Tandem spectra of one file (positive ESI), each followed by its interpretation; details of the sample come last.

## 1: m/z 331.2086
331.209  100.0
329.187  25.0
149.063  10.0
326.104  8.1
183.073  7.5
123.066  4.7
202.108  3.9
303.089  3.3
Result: The ion is C15H32NaO6+. Another ion of the same compound would help confirm this. Observed at 3.1 min.

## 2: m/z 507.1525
345.098  100.0 "C18H17O7+"
177.055  51.4 "C10H9O3+"
507.147  41.5 "precursor"
346.097  14.3
347.086  8.1
284.076  7.8
312.058  5.3
131.056  5.2
330.079  4.9
117.040  4.6
314.053  4.5
303.136  4.3 "C21H19O2+"
505.225  4.2
345.057  4.0 "C17H13O8+"
444.166  4.0
473.122  4.0
258.067  3.9
467.561  3.9
Result: Best ion formula, uncertain: C24H27O12+. (p = 0.59). Observed at 3.5 min.

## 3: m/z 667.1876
361.094  100.0
347.076  12.5 "C17H15O8+"
621.335  11.7
351.073  7.8 "C16H15O9+"
665.326  7.8
184.918  7.3
431.265  7.3
136.050  6.1
301.063  6.1
256.198  5.9
346.086  5.9
197.035  5.6
660.104  5.6
316.065  5.4
480.034  5.4
317.065  5.1 "C16H13O7+"
346.068  5.1
346.177  5.1
Result: Best ion formula, uncertain: C30H35O17+. (p = 0.80). Observed at 3.5 min.
Possible structures for C30H34O17 [M+H]+ (probability): COc1cc(-c2cc(=O)c3c(O)c(OC)c(OC(=O)CC(C)(O)CC(=O)O)c(OC)c3o2)ccc1OC1OC(CO)C(O)C(O)C1O: 0.14; Sudachiin C, COc1cc(-c2cc(=O)c3c(O)c(OC)c(OC4OC(COC(=O)CC(C)(O)COC=O)C(O)C(O)C4O)c(OC)c3o2)ccc1O: 0.10; Sudachiin B, COc1cc(-c2cc(=O)c3c(O)c(OC)c(O)c(OC)c3o2)ccc1OC1OC(COC(=O)CC(C)(O)COC=O)C(O)C(O)C1O: 0.05; something else: 0.71

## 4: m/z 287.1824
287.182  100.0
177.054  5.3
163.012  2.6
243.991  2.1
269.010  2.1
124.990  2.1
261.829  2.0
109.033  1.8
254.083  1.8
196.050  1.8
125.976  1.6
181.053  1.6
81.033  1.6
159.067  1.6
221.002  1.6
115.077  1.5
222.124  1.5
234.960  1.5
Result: The ion is C13H28NaO5+. Another ion of the same compound would help confirm this. Observed at 3.1 min.

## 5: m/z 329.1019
299.052  100.0 "C16H11O6+"
329.099  85.6 "precursor"
271.063  22.1
300.059  14.0
233.286  11.8
272.084  11.4
307.219  11.1
119.045  10.7
115.039  9.6 "C5H7O3+"
228.035  9.2
142.982  8.9
303.082  8.5
139.071  8.1
282.878  7.8
187.969  7.4
219.963  7.4
314.064  7.0
315.073  7.0
Result: Best ion formula, uncertain: C18H17O6+. (p = 0.79). Observed at 3.7 min.
Possible structures for C18H16O6 [M+H]+ (probability): 2-(2-hydroxyphenyl)-5,6,8-trimethoxychromen-4-one, COc1cc(OC)c2oc(-c3ccccc3O)cc(=O)c2c1OC: 0.18; something else: 0.82

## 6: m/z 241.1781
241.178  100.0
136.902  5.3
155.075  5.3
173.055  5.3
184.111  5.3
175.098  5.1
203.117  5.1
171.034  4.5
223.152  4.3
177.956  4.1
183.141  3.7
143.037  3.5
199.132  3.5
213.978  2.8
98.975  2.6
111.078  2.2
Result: The ion is C12H26NaO3+. Another ion of the same compound would help confirm this. Observed at 3.6 min.

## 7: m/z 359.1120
359.112  100.0 "precursor"
344.089  13.7
326.079  11.5
298.084  9.6
299.087  4.1
343.081  3.3 "C18H15O7+"
163.077  2.7
345.090  2.3
327.074  2.3
183.089  1.7
329.060  1.6
255.064  1.5 "C15H11O4+"
203.104  1.4
215.030  1.4
133.070  1.4
214.102  1.4
215.011  1.4
311.051  1.4
Result: Likely formula C19H18O7 ([M+H]+, ion C19H19O7+). Likely class: Flavonoids. (p = 0.87). Observed at 3.9 min.

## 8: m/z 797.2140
347.074  100.0 "C17H15O8+"
127.037  23.6 "C6H7O3+"
332.055  20.2
742.145  10.4
83.052  10.1
89.036  9.2
349.035  9.2
669.046  9.2
264.030  8.9
246.144  8.4
426.043  8.4
99.045  7.8 "C5H7O2+"
425.957  7.5
541.042  7.5 "C21H17O17+"
105.017  6.9 "C3H5O4+"
316.034  6.6
348.057  6.6
765.329  6.6
Result: Best ion formula, uncertain: C35H41O21+. (p = 0.75). Observed at 3.3 min.

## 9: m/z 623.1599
317.063  100.0 "C16H13O7+"
318.071  16.8
127.040  13.9
302.040  12.0
377.092  10.4 "C11H21O14+"
103.038  8.3 "C4H7O3+"
281.076  7.5
268.934  6.6
177.052  5.8
486.048  5.6
317.230  5.4
381.036  5.4
235.101  5.2
319.036  5.2
384.229  5.0
441.139  5.0 "C20H25O11+"
217.054  4.8 "C5H13O9+"
286.054  4.8
Result: Tentatively COc1cc(-c2oc3cc(O)cc(O)c3c(=O)c2OC2OC(COC(=O)CC(C)(O)CC(=O)O)C(O)C(O)C2O)ccc1O or a related isomer (C28H30O16, [M+H]+). (p = 0.51). Observed at 3.0 min.
Possible structures for C28H30O16 [M+H]+ (probability): COc1cc(-c2oc3cc(O)cc(O)c3c(=O)c2OC2OC(COC(=O)CC(C)(O)CC(=O)O)C(O)C(O)C2O)ccc1O: 0.28; something else: 0.72

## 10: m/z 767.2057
317.066  100.0 "C16H13O7+"
145.046  35.2
318.066  17.3
289.098  14.3 "C23H13+"
271.077  8.5
253.071  6.8 "C12H13O6+"
219.105  6.3
572.222  6.0
319.103  5.4 "C13H19O9+"
272.090  5.3
163.077  5.1
307.109  5.1 "C23H15O+"
177.008  4.9
189.084  4.9
177.053  4.8 "C10H9O3+"
293.100  4.8 "C15H17O6+"
593.228  4.8
127.037  4.6
Result: Best ion formula, uncertain: C34H39O20+. (p = 0.57). Observed at 3.3 min.

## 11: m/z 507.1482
345.097  100.0 "C18H17O7+"
177.053  46.1 "C10H9O3+"
330.070  16.1
507.151  14.9 "precursor"
284.072  14.5
346.095  14.5
285.073  12.2 "C16H13O5+"
312.066  10.5
330.097  9.7
347.100  8.3
151.030  5.4
368.109  5.4
420.239  5.0
332.340  4.8
145.030  4.7
286.046  4.7
163.080  4.3
197.063  4.1
Result: Tentatively COc1cc(-c2cc(=O)c3c(O)c(OC)c(OC)cc3o2)ccc1OC1OC(CO)C(O)C(O)C1O or a related isomer (C24H26O12, [M+H]+). (p = 0.52). Observed at 3.5 min.

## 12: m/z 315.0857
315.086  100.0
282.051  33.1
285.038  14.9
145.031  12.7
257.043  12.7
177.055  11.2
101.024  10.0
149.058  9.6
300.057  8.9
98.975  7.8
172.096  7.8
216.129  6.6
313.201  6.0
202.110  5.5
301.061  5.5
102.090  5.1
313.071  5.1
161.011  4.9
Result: Likely formula C17H14O6 ([M+H]+, ion C17H15O6+). Observed at 3.4 min.

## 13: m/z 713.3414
713.343  100.0 "precursor"
685.343  18.3 "C36H45N8O6+"
159.091  10.4 "C10H11N2+"
284.140  9.5 "C16H18N3O2+"
126.054  5.6 "C6H8NO2+"
96.080  4.6 "C6H10N+"
256.140  4.4
686.350  4.0
381.192  3.5
500.262  3.4
353.195  3.0
120.078  2.9
642.305  2.8 "C34H40N7O6+"
685.409  2.5
199.088  2.3
195.111  2.2 "C10H15N2O2+"
212.143  2.2 "C15H18N+"
262.119  2.2 "C13H16N3O3+"
Result: Best ion formula, uncertain: C37H45N8O7+. A better scan would help confirm this. (p = 0.74). Observed at 3.9 min.

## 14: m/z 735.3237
735.323  100.0 "precursor"
376.145  12.4
707.335  11.4
708.320  6.9
733.295  6.8
732.314  6.6
446.219  5.3
130.066  5.1 "C9H8N+"
686.350  5.0
377.171  4.7
376.663  4.6
498.202  4.0
690.255  3.9
375.186  3.6
522.247  3.6
559.265  3.6
83.047  3.5 "C3H8NaO+"
261.140  3.5
Result: Likely formula C37H44N8O7 ([M+Na]+, ion C37H44N8NaO7+). Another ion of the same compound would help confirm this. (p = 0.85). Observed at 3.9 min.

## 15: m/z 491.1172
177.053  100.0 "C10H9O3+"
145.024  27.8
178.053  16.8
146.029  11.7
117.030  10.7
257.158  8.7
165.080  8.2
262.967  6.9
81.069  6.1 "C6H9+"
381.124  5.6
149.059  4.8 "C9H9O2+"
127.044  4.6
134.038  4.6
296.169  4.6
489.203  4.1
147.921  3.1
356.906  2.8
Result: Best ion formula, uncertain: C23H23O12+. A better scan would help confirm this. (p = 0.90). Observed at 3.4 min.

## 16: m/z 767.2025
317.066  100.0 "C16H13O7+"
127.041  34.9
271.080  27.4 "C12H15O7+"
318.069  23.0
163.060  17.2 "C6H11O5+"
145.047  15.5
99.046  12.1
307.096  9.2 "C19H15O4+"
433.133  9.1 "C18H25O12+"
187.062  9.0
103.038  8.7 "C4H7O3+"
97.028  8.6 "C5H5O2+"
289.095  8.6
349.119  8.1 "C25H17O2+"
272.083  8.0
109.097  5.7
578.660  5.7
302.048  5.4
Result: Likely formula C34H38O20 ([M+H]+, ion C34H39O20+). (p = 0.84). Observed at 3.3 min.
Possible structures for C34H38O20 [M+H]+ (probability): COc1cc(-c2oc3cc(O)cc(O)c3c(=O)c2OC2OC(COC(=O)CC(C)(O)CC(=O)O)C(O)C(O)C2OC2OC(C)C(=O)C(O)C2O)ccc1O (in silico): 0.11; something else: 0.89

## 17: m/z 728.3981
728.395  100.0 "precursor"
502.229  41.4 "C24H32N5O7+"
474.234  29.6
587.318  24.9
588.315  23.0
339.164  20.4
224.101  18.2
282.147  13.5
405.175  13.3 "C19H25N4O6+"
377.180  11.2
700.404  11.2 "C35H54N7O8+"
188.106  11.0 "C12H14NO+"
615.325  10.7
616.316  10.5
518.255  9.9
311.176  9.7
503.249  9.4
308.125  8.1
Result: Best ion formula, uncertain: C36H54N7O9+. (p = 0.82). Observed at 3.9 min.
Possible structures for C36H53N7O9 [M+H]+ (probability): CC(C)CC1NC(=O)C(Cc2ccc(O)cc2)NC(=O)CNC(=O)C(CO)NC(=O)C2CCCN2C(=O)C2CCCN2C(=O)C(CC(C)C)NC1=O: 0.21; Citrusin III, CC(C)CC1NC(=O)C2CCCN2C(=O)C(CO)NC(=O)CNC(=O)C(Cc2ccc(O)cc2)NC(=O)C2CCCN2C(=O)C(CC(C)C)NC1=O: 0.06; something else: 0.73

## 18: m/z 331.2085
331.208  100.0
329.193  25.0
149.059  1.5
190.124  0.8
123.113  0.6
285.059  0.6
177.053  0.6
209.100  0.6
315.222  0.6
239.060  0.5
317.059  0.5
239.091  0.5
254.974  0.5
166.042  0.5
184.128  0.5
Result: The ion is C15H32NaO6+. Another ion of the same compound would help confirm this. Observed at 3.0 min.

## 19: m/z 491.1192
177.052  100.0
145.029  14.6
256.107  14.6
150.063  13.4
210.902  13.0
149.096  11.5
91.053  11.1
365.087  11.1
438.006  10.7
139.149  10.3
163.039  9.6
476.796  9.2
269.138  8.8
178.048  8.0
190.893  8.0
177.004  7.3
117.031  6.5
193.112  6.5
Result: Best ion formula, uncertain: C23H23O12+. A better scan would help confirm this. Much of the strong signal is not assigned to this ion. Observed at 3.2 min.

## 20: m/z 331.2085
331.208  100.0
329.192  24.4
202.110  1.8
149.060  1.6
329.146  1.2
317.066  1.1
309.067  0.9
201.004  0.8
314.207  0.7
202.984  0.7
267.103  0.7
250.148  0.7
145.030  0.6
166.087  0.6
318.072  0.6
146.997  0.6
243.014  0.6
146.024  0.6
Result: Best ion formula, uncertain: C15H32NaO6+. Another ion of the same compound would help confirm this. Observed at 3.0 min.

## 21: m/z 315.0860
315.085  100.0 "precursor"
282.051  26.1
257.046  11.3
105.035  8.8
285.040  8.7 "C15H9O6+"
300.061  5.2
281.042  4.6 "C16H9O5+"
149.059  4.0 "C9H9O2+"
226.061  3.3
177.055  3.0 "C10H9O3+"
258.052  2.7
283.059  2.5 "C16H11O5+"
249.052  2.4
263.117  2.4
193.136  2.4
237.046  2.4
239.023  2.4
107.084  2.3
Result: Likely formula C17H14O6 ([M+H]+, ion C17H15O6+). (p = 0.82). Observed at 3.4 min.

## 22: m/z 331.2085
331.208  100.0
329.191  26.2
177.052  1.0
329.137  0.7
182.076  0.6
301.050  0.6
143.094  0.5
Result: The ion is C15H32NaO6+. Another ion of the same compound would help confirm this. Observed at 3.0 min.

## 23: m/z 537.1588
537.155  100.0 "precursor"
431.164  18.3 "C21H28NaO8+"
375.106  14.1
204.091  12.1
225.040  12.1 "C10H9O6+"
106.078  10.7
377.879  10.4
224.077  10.1
363.730  9.0
433.157  9.0
331.115  8.5
493.174  8.2
172.995  7.6
230.063  7.0
256.037  7.0
314.074  7.0
337.106  7.0
290.107  6.8
Result: Likely formula C23H30O13 ([M+Na]+, ion C23H30NaO13+). Another ion of the same compound would help confirm this. (p = 0.70). Observed at 3.1 min.

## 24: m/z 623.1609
317.065  100.0 "C16H13O7+"
127.040  15.3 "C6H7O3+"
302.040  13.3
85.028  13.0 "C4H5O2+"
308.250  9.8
318.076  8.8
286.039  8.6
99.044  8.4 "C5H7O2+"
145.049  7.4 "C6H9O4+"
241.978  7.4
368.107  7.2
153.017  6.7 "C7H5O4+"
343.253  6.5
230.044  6.0
123.094  5.6
225.043  5.6
477.980  5.6
271.081  5.3 "C12H15O7+"
Result: Tentatively COc1cc(-c2oc3cc(O)cc(O)c3c(=O)c2OC2OC(COC(=O)CC(C)(O)CC(=O)O)C(O)C(O)C2O)ccc1O or a related isomer (C28H30O16, [M+H]+). (p = 0.51). Observed at 3.0 min.
Possible structures for C28H30O16 [M+H]+ (probability): COc1cc(-c2oc3cc(O)cc(O)c3c(=O)c2OC2OC(COC(=O)CC(C)(O)CC(=O)O)C(O)C(O)C2O)ccc1O: 0.28; something else: 0.72

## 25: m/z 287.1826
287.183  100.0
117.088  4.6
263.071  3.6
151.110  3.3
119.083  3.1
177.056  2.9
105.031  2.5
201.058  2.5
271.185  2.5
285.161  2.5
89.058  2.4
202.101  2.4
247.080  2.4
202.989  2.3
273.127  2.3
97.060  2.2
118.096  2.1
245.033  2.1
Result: The ion is C13H28NaO5+. Another ion of the same compound would help confirm this. Observed at 3.0 min.

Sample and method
Organism: Citrus sinensis
MS platform: maXis 4G
Study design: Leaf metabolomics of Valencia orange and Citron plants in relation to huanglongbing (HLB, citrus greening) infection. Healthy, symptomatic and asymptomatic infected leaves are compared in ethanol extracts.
Extract: ethanol
Strain: Valencia orange
Material: leaf
Dataset: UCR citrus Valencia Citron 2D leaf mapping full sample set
